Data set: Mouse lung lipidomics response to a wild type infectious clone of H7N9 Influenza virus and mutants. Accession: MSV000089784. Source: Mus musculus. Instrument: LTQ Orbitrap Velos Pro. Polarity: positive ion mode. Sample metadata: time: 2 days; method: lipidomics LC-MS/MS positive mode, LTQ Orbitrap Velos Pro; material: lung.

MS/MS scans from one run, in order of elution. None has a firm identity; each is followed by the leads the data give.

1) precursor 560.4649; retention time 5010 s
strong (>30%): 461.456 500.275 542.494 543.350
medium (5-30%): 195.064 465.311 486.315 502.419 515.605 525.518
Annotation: Tentative composition C35H62NO4+. This scan alone may not settle the call.

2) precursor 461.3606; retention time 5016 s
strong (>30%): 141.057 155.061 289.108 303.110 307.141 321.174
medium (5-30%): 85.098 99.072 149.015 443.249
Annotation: Tentative composition C29H49O4+. This scan alone may not settle the call. Much of the strong signal is not assigned to this ion.

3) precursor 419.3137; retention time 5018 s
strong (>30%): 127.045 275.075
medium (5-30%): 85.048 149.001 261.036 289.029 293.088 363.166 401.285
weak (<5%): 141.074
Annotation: Tentative composition C26H43O4+. This scan alone may not settle the call. Much of the strong signal is not assigned to this ion.

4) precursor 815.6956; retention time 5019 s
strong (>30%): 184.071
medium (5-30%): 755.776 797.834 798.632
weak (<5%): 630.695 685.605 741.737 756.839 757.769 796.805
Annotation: The ion is C47H96N2O6P+. Much of the strong signal is not assigned to this ion.

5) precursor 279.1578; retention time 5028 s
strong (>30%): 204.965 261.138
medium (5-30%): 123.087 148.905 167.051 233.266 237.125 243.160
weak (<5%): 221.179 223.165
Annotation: The ion is C16H23O4+. This scan alone may not settle the call. Much of the strong signal is not assigned to this ion.

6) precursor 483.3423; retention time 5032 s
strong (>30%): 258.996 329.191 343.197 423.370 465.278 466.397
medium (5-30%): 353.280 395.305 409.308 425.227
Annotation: Tentative composition C29H48NaO4+. Another ion of the same compound would help confirm this.

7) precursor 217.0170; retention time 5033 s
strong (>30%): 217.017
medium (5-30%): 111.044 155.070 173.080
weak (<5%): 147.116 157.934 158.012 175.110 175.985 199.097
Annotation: No annotation.

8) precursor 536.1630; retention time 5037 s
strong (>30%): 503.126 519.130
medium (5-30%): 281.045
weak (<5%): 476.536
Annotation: Likely siloxane background ion. This scan alone may not settle the call. (p = 0.93)
